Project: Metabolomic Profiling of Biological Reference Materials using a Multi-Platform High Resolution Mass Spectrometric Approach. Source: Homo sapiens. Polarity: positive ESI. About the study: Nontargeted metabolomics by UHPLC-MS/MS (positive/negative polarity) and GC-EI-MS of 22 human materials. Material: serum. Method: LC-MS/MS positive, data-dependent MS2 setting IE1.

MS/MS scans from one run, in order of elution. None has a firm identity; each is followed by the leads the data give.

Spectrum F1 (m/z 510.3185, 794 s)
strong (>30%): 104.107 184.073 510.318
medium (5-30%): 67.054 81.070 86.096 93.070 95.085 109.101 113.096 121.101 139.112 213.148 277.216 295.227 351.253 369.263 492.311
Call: Tentative composition C24H49NO8P+. (p = 0.53).
Peak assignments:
  510.318 C24H49NO8P+ precursor
  369.263 C21H37O5+
  351.253 C21H35O4+
  295.227 C18H31O3+
  277.216 C18H29O2+
  213.148 C12H21O3+
  184.073 C5H15NO4P+
  139.112 C9H15O+
  121.101 C9H13+
  113.096 C7H13O+
  109.101 C8H13+
  104.107 C5H14NO+
  95.085 C7H11+
  93.070 C7H9+
  86.096 C5H12N+
  81.070 C6H9+
  67.054 C5H7+

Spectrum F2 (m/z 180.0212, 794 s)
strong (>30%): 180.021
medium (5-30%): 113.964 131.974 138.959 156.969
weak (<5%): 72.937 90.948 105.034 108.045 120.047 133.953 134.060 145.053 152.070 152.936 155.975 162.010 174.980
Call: Reads as inorganic or metal-containing ion. (p = 0.80)

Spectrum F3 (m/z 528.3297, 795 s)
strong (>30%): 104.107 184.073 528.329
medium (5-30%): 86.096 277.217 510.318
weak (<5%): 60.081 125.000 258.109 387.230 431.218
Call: A weak lead: LPC 16:0;O2, C24H50NO9P, [M+H]+. (p = 0.87).
Peak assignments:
  528.329 C24H51NO9P+ precursor
  510.318 C24H49NO8P+ loss of H2O
  277.217 C18H29O2+
  258.109 C8H21NO6P+
  184.073 C5H15NO4P+
  104.107 C5H14NO+
  86.096 C5H12N+

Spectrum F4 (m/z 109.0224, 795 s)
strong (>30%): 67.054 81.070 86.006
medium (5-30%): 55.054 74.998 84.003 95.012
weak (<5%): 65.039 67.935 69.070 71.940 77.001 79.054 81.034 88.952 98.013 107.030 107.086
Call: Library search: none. Formula: undetermined.

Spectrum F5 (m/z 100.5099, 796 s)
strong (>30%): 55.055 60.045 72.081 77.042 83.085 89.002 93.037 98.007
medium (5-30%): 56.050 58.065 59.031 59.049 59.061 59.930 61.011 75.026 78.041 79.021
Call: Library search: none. Formula: undetermined.

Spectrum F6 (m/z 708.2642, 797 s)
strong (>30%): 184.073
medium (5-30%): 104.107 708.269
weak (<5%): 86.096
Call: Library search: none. Ranked ion formulas (unconfirmed): C37H42NO13+, score 0.42. Small ions: 104.107 C5H14NO+. Often a marker: 104.107 (choline); isomers are possible.

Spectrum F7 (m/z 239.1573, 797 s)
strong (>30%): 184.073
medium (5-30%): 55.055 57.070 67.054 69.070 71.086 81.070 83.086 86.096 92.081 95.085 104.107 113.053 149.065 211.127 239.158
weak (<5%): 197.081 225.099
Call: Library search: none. Formula: undetermined. Small ions: 95.085 C7H11+, 86.096 C5H12N+, 83.086 C6H11+, 81.070 C6H9+, 71.086 C5H11+, 69.070 C5H9+, 67.054 C5H7+, 57.070 C4H9+, 55.055 C4H7+.

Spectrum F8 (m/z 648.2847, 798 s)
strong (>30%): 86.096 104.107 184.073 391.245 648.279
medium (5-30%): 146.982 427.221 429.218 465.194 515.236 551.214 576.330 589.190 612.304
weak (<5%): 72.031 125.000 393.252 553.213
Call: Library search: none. Formula: undetermined. Small ions: 104.107 C5H14NO+, 86.096 C5H12N+. Often a marker: 104.107 (choline); isomers are possible.

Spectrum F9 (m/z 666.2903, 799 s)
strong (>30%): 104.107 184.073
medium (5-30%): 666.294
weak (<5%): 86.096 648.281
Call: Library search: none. Ranked ion formulas (unconfirmed): C36H44NO11+, score 0.82. If C36H44NO11+: assigned ions: 104.107 C5H14NO+, 86.096 C5H12N+.

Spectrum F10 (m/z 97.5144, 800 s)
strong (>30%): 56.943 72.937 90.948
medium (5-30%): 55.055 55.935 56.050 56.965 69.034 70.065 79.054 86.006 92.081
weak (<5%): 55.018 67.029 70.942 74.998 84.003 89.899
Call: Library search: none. Formula: undetermined.

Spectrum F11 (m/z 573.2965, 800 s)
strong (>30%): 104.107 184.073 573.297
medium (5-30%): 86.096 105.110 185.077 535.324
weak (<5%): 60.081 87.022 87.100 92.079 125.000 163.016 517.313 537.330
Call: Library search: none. Formula: undetermined. Small ions: 104.107 C5H14NO+, 86.096 C5H12N+. Often a marker: 104.107 (choline); isomers are possible.

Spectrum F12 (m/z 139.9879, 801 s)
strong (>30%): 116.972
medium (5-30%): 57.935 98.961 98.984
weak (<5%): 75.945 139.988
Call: Reads as inorganic or metal-containing ion. (p = 0.80)

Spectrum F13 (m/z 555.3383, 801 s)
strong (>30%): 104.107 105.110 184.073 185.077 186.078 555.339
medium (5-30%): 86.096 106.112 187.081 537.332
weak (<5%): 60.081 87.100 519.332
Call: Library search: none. Formula: undetermined. Small ions: 104.107 C5H14NO+, 86.096 C5H12N+. Often a marker: 104.107 (choline); isomers are possible.

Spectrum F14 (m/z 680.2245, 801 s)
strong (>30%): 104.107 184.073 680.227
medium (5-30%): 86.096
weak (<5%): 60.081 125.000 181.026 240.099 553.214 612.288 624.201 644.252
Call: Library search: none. Formula: undetermined. Small ions: 104.107 C5H14NO+, 86.096 C5H12N+. Often a marker: 104.107 (choline); isomers are possible.

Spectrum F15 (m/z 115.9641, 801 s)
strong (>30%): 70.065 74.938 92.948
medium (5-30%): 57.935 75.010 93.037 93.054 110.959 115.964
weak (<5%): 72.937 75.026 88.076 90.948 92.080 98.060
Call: Reads as inorganic or metal-containing ion. (p = 0.80)
